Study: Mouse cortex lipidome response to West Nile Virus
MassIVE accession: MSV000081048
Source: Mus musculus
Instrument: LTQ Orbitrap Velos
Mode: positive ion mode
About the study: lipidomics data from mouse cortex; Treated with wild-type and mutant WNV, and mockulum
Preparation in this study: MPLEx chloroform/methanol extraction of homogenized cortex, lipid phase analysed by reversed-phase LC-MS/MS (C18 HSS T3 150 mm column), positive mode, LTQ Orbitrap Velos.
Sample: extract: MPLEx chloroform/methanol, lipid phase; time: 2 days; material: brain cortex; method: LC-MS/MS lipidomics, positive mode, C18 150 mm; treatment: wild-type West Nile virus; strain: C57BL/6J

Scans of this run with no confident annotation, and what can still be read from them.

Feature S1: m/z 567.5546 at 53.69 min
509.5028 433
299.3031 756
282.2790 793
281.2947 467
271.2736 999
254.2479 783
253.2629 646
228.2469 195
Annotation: Tentative formulas, best first: C34H71N4O2+, score 0.50.

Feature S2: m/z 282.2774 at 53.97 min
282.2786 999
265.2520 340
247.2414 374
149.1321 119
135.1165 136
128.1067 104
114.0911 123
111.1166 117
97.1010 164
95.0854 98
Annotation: A weak lead: FA 18:1 amide, C18H35NO, [M+H]+.
Peak assignments: 282.2786: C18H36NO+ precursor | 265.2520: C18H33O+ (NH3 lost) | 247.2414: C18H31+ (H2O + NH3 lost) | 149.1321: C11H17+ | 135.1165: C10H15+ | 128.1067: C7H14NO+ | 114.0911: C6H12NO+ | 111.1166: C8H15+ | 97.1010: C7H13+ | 95.0854: C7H11+

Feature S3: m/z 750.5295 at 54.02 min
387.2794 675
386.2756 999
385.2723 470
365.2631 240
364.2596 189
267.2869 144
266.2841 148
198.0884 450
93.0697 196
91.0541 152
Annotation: Low-mass fragments fit 93.0697 C7H9+, 91.0541 C7H7+.

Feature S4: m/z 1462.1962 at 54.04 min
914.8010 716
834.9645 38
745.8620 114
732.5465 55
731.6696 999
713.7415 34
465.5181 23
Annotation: Tentative composition C82H167N4O12P2+. Another ion of the same compound would help confirm this. Much of the strong signal is not assigned to this ion.

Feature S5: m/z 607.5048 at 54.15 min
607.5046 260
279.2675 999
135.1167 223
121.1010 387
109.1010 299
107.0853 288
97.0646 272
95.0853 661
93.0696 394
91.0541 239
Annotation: Tentative composition C41H67O3+.
Peak assignments: 607.5046: C41H67O3+ precursor | 279.2675: C19H35O+ | 135.1167: C10H15+ | 121.1010: C9H13+ | 109.1010: C8H13+ | 107.0853: C8H11+ | 97.0646: C6H9O+ | 95.0853: C7H11+ | 93.0696: C7H9+ | 91.0541: C7H7+

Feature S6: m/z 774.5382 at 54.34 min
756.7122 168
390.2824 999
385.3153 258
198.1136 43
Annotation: Composition C45H77NO7P+; not identified further. This scan alone may not settle the call.

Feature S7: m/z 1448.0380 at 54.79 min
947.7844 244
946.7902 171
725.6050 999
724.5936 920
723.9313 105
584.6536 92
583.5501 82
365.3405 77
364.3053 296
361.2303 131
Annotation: Tentative composition C82H149N2O14P2+. Another ion of the same compound would help confirm this. Much of the strong signal is not assigned to this ion.

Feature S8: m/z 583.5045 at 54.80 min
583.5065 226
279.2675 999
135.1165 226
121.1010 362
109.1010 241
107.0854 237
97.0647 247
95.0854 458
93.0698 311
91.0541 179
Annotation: Tentative composition C39H67O3+.
Peak assignments: 583.5065: C39H67O3+ precursor | 279.2675: C19H35O+ | 135.1165: C10H15+ | 121.1010: C9H13+ | 109.1010: C8H13+ | 107.0854: C8H11+ | 97.0647: C6H9O+ | 95.0854: C7H11+ | 93.0698: C7H9+ | 91.0541: C7H7+

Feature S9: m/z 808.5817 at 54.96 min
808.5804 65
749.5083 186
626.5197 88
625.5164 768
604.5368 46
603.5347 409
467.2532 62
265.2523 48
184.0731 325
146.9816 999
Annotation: A weak lead: PC 36:2, C44H84NO8P, [M+Na]+. This scan alone may not settle the call.
Peak assignments: 808.5804: C44H84NNaO8P+ precursor | 749.5083: C41H75NaO8P+ (C3H9N lost) | 603.5347: C39H71O4+ | 467.2532: C23H41NaO6P+ | 265.2523: C18H33O+ | 146.9816: C2H5NaO4P+

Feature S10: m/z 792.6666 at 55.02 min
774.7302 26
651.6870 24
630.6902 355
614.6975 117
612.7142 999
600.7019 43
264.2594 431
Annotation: Composition C48H90NO7+; not identified further. This scan alone may not settle the call. Much of the strong signal is not assigned to this ion.

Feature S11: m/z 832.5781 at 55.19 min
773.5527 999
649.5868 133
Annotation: Tentative composition C46H84NNaO8P+. This scan alone may not settle the call.

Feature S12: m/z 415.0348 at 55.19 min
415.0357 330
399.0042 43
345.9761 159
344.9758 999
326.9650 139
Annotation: Reads as inorganic or metal-containing ion.

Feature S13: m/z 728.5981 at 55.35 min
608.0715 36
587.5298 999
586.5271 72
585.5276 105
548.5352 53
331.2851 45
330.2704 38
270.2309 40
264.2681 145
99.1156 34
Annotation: Tentative composition C42H82NO8+. This scan alone may not settle the call.

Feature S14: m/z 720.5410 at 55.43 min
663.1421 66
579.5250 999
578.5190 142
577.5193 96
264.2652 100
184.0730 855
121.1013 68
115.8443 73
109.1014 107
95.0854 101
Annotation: Losses from the precursor: C2H8NO4P to 579.5250. Low-mass fragments fit 121.1013 C9H13+, 109.1014 C8H13+, 95.0854 C7H11+.

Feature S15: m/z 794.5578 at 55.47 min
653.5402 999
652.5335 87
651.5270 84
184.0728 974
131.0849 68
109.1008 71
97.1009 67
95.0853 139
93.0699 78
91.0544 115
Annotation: Losses from the precursor: C2H8NO4P to 653.5402. Low-mass fragments fit 131.0849 C10H11+, 109.1008 C8H13+, 97.1009 C7H13+, 95.0853 C7H11+, 93.0699 C7H9+, 91.0544 C7H7+.
